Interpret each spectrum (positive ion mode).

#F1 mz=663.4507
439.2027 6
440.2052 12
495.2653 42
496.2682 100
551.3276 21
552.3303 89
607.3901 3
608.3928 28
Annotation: Assigned ions: 551.3276 C34H48O4P+, 495.2653 C30H40O4P+, 439.2027 C26H32O4P+. Likely Tris(2,4-di-tert-butylphenyl)phosphate, CC(C)(C)c1ccc(OP(=O)(Oc2ccc(C(C)(C)C)cc2C(C)(C)C)Oc2ccc(C(C)(C)C)cc2C(C)(C)C)c(C(C)(C)C)c1 (C42H63O4P, [M+H]+). Some main peaks are unassigned, so the spectrum may be mixed. Elutes at 20.9 min.

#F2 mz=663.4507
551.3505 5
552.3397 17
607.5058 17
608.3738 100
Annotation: Ion formula C42H64O4P+; adduct and structure open. This scan alone may not settle the call. Some main peaks are unassigned, so the spectrum may be mixed. Elutes at 20.9 min.

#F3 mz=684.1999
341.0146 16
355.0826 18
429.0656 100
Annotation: Reads as siloxane background ion. This scan alone may not settle the call. (p = 0.93). Elutes at 21.3 min.

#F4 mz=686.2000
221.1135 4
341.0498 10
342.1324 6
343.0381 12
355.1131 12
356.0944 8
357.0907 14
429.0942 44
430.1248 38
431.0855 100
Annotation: Reads as siloxane background ion. This scan alone may not settle the call. (p = 0.93). Elutes at 21.3 min.

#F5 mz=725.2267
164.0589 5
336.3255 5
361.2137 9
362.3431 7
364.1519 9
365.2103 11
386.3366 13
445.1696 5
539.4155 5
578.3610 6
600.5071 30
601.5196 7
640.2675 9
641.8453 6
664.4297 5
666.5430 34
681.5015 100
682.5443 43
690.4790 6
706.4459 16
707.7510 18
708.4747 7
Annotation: Best ion formula, uncertain: C33H41O18+. This scan alone may not settle the call. Some main peaks are unassigned, so the spectrum may be mixed. Elutes at 21.4 min.

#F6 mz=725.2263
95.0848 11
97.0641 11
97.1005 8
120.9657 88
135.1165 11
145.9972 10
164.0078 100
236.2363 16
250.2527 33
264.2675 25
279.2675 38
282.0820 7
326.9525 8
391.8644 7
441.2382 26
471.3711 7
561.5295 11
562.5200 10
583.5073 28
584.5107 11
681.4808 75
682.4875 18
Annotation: Best ion formula, uncertain: C33H41O18+. This scan alone may not settle the call. Some main peaks are unassigned, so the spectrum may be mixed. Elutes at 21.5 min.

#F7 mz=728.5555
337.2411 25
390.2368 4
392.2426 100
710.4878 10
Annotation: Ion formula C41H79NO7P+; adduct and structure open. This scan alone may not settle the call. Elutes at 21.8 min.

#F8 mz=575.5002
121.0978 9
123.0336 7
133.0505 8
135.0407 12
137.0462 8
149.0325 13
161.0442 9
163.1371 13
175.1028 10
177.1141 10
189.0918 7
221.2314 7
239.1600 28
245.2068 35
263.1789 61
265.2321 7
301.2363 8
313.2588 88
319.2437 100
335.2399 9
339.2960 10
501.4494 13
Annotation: Ion formula C37H67O4+; adduct and structure open. This scan alone may not settle the call. Some main peaks are unassigned, so the spectrum may be mixed. Elutes at 22.1 min.

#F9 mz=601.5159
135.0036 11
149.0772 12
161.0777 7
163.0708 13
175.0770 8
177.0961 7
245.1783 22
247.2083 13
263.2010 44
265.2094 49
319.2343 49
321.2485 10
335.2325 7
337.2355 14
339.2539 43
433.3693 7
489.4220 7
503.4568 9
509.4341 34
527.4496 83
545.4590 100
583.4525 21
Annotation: Best ion formula, uncertain: C39H69O4+. This scan alone may not settle the call. Elutes at 22.2 min.

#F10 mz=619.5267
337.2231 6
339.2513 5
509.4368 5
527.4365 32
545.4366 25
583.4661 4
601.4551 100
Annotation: Best ion formula, uncertain: C39H71O5+. This scan alone may not settle the call. Some main peaks are unassigned, so the spectrum may be mixed. Elutes at 22.2 min.

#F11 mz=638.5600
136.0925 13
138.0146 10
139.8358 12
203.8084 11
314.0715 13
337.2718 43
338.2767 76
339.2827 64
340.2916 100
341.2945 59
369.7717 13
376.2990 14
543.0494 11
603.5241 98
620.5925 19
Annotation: Neutral losses: H2O + NH3 to 603.5241. Best ion formula, uncertain: C39H74NO5+. What was isolated is the M+2 isotope of that ion. Elutes at 22.2 min.

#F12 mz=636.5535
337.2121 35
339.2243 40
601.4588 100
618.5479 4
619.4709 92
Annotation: Best ion formula, uncertain: C39H74NO5+. This scan alone may not settle the call. Some main peaks are unassigned, so the spectrum may be mixed. Elutes at 22.4 min.

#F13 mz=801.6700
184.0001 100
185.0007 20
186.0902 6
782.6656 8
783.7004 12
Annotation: Tentatively the lipid SM 41:2;O2 (C46H91N2O6P, [M+H]+). What was isolated is the M+2 isotope of that ion. (p = 0.52). Elutes at 22.4 min.

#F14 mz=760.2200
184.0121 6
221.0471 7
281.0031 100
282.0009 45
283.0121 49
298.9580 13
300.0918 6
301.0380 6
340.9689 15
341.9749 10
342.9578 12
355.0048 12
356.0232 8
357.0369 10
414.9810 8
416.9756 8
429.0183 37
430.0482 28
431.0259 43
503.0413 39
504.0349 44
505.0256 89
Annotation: Reads as siloxane background ion. This scan alone may not settle the call. (p = 0.93). Elutes at 22.4 min.

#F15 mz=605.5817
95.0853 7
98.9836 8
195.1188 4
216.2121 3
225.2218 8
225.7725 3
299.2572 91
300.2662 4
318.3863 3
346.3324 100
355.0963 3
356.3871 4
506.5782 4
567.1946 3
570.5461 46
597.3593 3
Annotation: Neutral losses: H2O + NH3 to 570.5461. Low-mass fragments fit 95.0853 C7H11+. Elutes at 22.4 min.

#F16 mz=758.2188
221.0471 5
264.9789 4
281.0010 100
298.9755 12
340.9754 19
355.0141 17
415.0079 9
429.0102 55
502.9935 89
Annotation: Reads as siloxane background ion. This scan alone may not settle the call. (p = 0.93). Elutes at 22.6 min.

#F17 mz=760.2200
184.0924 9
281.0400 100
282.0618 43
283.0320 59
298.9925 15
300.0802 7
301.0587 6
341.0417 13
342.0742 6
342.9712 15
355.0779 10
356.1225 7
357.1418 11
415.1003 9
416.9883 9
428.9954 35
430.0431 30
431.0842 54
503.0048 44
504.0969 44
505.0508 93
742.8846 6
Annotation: Reads as siloxane background ion. This scan alone may not settle the call. (p = 0.92). Elutes at 22.6 min.

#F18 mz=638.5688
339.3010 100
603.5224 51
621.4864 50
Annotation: Best ion formula, uncertain: C39H76NO5+. Some main peaks are unassigned, so the spectrum may be mixed. Elutes at 23.1 min.

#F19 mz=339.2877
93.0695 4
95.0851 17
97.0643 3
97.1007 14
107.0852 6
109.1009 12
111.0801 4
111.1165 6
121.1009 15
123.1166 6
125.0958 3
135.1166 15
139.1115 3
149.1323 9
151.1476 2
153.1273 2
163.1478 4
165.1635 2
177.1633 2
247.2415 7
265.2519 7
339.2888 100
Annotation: Fragments: 135.1166 C10H15+, 121.1009 C9H13+, 95.0851 C7H11+. Ion C21H39O3+, likely [M+H-H2O]+ of C21H40O4; structure open. (p = 0.84). Elutes at 23.2 min.

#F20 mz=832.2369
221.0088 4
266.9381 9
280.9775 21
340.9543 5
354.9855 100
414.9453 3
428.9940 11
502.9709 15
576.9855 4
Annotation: Reads as siloxane background ion. This scan alone may not settle the call. (p = 0.93). Elutes at 23.3 min.

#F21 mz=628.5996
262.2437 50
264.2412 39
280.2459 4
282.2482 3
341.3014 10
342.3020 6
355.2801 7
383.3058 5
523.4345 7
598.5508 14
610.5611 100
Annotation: Ion formula C42H78NO2+; adduct and structure open. This scan alone may not settle the call. Some main peaks are unassigned, so the spectrum may be mixed. Elutes at 23.5 min.

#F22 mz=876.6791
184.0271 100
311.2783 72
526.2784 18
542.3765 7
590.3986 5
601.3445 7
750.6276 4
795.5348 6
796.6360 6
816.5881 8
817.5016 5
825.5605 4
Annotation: Best ion formula, uncertain: C52H95NO7P+. This scan alone may not settle the call. (p = 0.74). Elutes at 23.6 min.

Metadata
Instrument: LTQ Velos ETD
Study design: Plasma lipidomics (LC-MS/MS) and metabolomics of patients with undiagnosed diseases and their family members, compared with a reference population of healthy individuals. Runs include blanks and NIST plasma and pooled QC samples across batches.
Method: LC-MS/MS lipidomics, positive mode
Run type: pooled QC
Data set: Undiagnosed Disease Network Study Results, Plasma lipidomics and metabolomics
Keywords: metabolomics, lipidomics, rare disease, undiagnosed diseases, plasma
